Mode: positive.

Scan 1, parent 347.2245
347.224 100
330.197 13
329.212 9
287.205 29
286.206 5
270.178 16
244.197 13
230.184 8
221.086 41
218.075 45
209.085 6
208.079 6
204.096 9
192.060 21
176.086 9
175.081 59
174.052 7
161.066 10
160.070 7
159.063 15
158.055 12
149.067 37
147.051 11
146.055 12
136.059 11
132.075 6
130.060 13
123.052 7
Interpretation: Losses from the precursor: NH3 to 330.197, H2O to 329.212, C2H4O2 to 287.205. No confident formula. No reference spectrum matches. Observed at 7.1 min.

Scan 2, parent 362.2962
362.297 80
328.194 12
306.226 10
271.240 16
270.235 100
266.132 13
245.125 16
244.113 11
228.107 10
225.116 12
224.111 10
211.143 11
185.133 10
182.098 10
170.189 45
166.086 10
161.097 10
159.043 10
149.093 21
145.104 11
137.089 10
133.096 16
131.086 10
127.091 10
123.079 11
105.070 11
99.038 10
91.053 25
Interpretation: Small ions: 133.096 C5H13N2O2+, 131.086 C10H11+, 105.070 C8H9+. No confident formula. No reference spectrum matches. Observed at 7.1 min.

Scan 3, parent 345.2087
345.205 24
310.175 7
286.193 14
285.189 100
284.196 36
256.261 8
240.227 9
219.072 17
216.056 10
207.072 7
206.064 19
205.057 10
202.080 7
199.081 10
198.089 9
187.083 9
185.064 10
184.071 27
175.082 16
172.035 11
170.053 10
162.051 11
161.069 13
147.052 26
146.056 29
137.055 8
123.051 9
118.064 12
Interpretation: Best ion formula, uncertain: C21H29O4+. A better scan would help confirm this. Some main peaks are unassigned, so the spectrum may be mixed. Observed at 7.3 min.

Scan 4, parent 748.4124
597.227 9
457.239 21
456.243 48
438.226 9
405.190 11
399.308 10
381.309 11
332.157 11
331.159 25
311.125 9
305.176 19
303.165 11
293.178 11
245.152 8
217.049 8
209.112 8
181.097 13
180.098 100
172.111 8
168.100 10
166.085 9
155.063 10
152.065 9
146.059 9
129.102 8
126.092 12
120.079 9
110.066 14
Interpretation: Small ions: 126.092 C7H12NO+. No confident formula. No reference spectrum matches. Observed at 7.3 min.

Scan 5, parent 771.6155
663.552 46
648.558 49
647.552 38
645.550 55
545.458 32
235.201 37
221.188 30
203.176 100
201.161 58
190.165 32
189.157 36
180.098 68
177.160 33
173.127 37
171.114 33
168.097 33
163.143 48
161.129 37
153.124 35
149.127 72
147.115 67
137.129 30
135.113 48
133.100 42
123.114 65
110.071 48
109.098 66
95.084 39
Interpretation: Small ions: 163.143 C7H19N2O2+, 149.127 C6H17N2O2+. No confident formula. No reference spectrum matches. Observed at 7.4 min.

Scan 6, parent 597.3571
306.183 5
305.180 26 C12H25N4O5+
181.101 42 C14H13+
180.101 100 C10H14NO2+
126.089 7
Interpretation: Likely Stercobilinogen, CCC1C(=O)NC(Cc2[nH]c(Cc3[nH]c(CC4NC(=O)C(C)C4CC)c(C)c3CCC(=O)O)c(CCC(=O)O)c2C)C1C (C33H48N4O6, [M+H]+). Likely class: Tetrapyrroles and derivatives. Observed at 7.5 min.
Chance of each structure for C33H48N4O6 [M+H]+: Stercobilinogen, CCC1C(=O)NC(Cc2[nH]c(Cc3[nH]c(CC4NC(=O)C(C)C4CC)c(C)c3CCC(=O)O)c(CCC(=O)O)c2C)C1C (71%) | none of these (29%)

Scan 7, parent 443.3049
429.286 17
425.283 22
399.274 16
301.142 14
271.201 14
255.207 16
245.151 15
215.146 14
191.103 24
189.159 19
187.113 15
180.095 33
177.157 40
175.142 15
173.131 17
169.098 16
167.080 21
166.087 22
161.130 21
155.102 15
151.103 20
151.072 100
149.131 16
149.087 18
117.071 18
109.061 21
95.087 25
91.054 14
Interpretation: No confident formula. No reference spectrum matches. Observed at 7.7 min.

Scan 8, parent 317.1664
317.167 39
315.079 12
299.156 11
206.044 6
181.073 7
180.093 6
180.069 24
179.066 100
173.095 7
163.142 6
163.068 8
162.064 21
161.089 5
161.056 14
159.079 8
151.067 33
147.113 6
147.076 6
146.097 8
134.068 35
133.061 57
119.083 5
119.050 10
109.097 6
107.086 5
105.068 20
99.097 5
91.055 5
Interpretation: Losses from the precursor: H2O to 299.156. Small ions: 107.086 C8H11+. No confident formula. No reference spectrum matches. Observed at 7.7 min.

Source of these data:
The study covers: Homo sapiens, Rattus norvegicus
MS platform: maXis
Preparation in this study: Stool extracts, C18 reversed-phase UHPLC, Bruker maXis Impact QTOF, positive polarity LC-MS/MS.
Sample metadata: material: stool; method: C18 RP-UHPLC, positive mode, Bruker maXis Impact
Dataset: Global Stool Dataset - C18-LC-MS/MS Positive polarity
